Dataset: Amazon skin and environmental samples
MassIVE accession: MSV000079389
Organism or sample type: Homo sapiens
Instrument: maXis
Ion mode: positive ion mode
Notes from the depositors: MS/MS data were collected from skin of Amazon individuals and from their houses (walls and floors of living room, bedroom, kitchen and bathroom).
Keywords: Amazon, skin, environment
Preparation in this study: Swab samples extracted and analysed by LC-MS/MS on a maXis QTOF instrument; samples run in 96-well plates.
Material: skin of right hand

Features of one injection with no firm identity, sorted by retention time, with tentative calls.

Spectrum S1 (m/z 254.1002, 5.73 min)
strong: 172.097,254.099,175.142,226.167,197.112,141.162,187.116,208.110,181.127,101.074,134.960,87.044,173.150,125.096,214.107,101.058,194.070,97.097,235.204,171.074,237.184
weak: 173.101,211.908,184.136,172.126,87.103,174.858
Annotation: Tentative composition C10H17NNaO5+.

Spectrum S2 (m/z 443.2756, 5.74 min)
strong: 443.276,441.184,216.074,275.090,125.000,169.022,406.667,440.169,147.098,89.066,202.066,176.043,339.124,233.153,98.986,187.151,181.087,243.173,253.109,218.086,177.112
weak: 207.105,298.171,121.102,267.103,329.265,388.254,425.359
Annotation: Tentative composition C20H44O8P+. A better scan would help confirm this. Some main peaks are unassigned, so the spectrum may be mixed.

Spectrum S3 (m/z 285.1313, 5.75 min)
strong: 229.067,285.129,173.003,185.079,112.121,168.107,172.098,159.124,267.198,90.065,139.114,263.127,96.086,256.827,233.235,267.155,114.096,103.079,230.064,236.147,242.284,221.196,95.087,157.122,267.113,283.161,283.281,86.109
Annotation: Tentative composition C12H22NaO6+. Some main peaks are unassigned, so the spectrum may be mixed.

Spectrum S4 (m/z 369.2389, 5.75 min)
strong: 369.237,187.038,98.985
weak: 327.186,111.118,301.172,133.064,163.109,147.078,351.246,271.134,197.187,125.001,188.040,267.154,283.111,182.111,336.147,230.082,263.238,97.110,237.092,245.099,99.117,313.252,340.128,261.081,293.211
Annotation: Small ions: 111.118 C8H15+, 99.117 C7H15+.

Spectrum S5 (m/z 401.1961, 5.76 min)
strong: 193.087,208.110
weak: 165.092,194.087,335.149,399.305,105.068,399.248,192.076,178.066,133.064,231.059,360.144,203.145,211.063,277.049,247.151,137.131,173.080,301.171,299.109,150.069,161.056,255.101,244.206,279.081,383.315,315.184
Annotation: Ion formula C23H29O6+; adduct and structure open. Estimated probability 0.99.
Peak assignments: 335.149 C18H23O6+ (loss of C5H6); 255.101 C16H15O3+ (loss of C7H14O3); 208.110 C12H16O3+•; 193.087 C11H13O3+; 173.080 C8H13O4+; 133.064 C9H9O+
Possible structures for C23H30O7 [M+H-H2O]+ (probability): C=CCc1cc(OC)c(OC(C)C(O)c2cc(OC)c(OC)c(OC)c2)c(OC)c1: 30%; CC=Cc1cc(OC)c(OC(C)C(O)c2cc(OC)c(OC)c(OC)c2)c(OC)c1: 17%; other: 53%

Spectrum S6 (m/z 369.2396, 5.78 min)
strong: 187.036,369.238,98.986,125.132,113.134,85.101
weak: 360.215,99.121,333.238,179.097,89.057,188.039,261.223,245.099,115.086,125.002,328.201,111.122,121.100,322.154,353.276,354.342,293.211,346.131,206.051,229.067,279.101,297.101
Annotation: Small ions: 125.132 C9H17+, 115.086 C5H11N2O+, 85.101 C6H13+.

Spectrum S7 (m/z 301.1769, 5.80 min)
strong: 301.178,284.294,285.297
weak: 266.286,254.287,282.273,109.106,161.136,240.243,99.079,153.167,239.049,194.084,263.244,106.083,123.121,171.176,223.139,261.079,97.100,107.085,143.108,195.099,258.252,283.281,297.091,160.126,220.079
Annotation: Tentative composition C17H26NaO3+. This ion alone may not settle the call.

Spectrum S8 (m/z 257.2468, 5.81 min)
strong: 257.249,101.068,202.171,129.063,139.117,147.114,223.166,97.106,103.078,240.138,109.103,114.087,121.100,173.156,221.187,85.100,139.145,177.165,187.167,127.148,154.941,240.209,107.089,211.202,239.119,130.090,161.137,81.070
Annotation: Tentative composition C16H33O2+. A better scan would help confirm this. Some main peaks are unassigned, so the spectrum may be mixed.

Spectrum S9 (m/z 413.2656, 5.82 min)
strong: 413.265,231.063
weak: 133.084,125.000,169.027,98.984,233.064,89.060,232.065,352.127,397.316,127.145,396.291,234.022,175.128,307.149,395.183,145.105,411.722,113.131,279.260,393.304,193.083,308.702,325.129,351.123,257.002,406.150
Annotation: Tentative composition C19H42O7P+. A better scan would help confirm this. Estimated probability 0.64.
Peak assignments: 413.265 C19H42O7P+ (precursor); 231.063 C6H16O7P+ (loss of C13H26); 125.000 C2H6O4P+; 98.984 H4O4P+; 89.060 C4H9O2+
Possible structures for C19H41O7P [M+H]+ (probability): 2-[2-(2-tridecoxyethoxy)ethoxy]ethyl dihydrogen phosphate, CCCCCCCCCCCCCOCCOCCOCCOP(=O)(O)O: 20%; CC(C)CCCCCCCCCCOCCOCCOCCOP(=O)(O)O: 12%; other: 68%

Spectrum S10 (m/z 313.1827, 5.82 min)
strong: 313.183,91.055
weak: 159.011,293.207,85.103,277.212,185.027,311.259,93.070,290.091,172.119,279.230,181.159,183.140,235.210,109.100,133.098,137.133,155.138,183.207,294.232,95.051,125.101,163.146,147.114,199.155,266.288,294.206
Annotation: Small ions: 137.133 C10H17+, 93.070 C7H9+.

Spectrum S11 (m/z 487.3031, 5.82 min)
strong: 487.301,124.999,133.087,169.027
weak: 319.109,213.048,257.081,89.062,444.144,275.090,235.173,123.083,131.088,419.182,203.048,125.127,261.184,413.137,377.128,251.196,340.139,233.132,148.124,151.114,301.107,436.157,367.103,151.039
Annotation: Tentative composition C22H48O9P+.

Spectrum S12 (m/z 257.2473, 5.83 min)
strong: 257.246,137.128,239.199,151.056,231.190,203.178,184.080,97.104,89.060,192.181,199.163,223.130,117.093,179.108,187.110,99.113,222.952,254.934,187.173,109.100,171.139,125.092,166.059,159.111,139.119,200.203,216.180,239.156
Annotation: Tentative composition C16H33O2+. Some main peaks are unassigned, so the spectrum may be mixed.

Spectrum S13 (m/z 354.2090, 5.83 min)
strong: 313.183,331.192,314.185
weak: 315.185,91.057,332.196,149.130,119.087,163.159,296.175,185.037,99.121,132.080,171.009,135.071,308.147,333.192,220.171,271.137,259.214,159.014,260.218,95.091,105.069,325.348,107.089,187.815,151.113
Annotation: Tentative composition C22H28NO3+. A better scan would help confirm this.

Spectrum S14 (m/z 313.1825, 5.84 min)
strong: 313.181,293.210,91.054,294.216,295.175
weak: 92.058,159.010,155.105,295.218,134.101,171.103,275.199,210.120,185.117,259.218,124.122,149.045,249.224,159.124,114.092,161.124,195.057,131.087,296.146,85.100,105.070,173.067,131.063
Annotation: Small ions: 105.070 C8H9+, 91.054 C7H7+. Possible markers: 91.054 (benzyl or tropylium).

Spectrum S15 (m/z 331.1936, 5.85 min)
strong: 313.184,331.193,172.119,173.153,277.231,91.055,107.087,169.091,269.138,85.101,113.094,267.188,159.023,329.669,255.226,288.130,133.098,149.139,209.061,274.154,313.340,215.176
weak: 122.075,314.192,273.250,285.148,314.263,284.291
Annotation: Mass differences fit H2O to 313.184. Small ions: 172.119 C6H14N5O+, 149.139 C5H17N4O+, 85.101 C6H13+.
